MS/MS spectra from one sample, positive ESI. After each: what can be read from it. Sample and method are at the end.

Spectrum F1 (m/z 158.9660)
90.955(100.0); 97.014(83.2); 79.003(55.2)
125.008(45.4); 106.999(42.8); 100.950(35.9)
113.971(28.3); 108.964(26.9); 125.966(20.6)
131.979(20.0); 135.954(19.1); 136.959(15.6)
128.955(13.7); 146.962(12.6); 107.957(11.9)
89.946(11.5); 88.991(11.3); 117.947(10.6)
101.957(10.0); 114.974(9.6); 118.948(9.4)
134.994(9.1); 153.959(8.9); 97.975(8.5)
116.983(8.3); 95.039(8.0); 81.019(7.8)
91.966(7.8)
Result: Reads as inorganic or metal-containing ion. It comes off at 9.5 min.

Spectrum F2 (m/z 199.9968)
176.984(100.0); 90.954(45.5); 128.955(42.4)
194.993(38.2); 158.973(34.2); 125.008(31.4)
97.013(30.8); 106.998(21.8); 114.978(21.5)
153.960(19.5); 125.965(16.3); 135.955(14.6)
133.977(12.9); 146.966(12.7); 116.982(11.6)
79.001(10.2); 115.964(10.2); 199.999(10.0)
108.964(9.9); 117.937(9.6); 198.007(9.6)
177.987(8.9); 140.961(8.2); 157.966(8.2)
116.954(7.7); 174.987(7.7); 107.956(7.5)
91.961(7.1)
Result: Reads as inorganic or metal-containing ion. It comes off at 9.5 min.

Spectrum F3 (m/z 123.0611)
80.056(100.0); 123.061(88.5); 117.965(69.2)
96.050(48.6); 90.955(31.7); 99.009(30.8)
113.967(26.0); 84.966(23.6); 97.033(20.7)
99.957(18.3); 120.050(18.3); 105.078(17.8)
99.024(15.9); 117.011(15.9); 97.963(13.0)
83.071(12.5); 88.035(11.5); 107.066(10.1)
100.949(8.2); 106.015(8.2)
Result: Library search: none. Formula: undetermined. Neutral losses: HCN to 96.050, HNCO to 80.056. It comes off at 9.5 min.

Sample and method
Acquired on: impact
Method: organic extract, LC-MS positive
Run type: pooled QC
Study: Leishmania major ear infection Apr 2017
Accession: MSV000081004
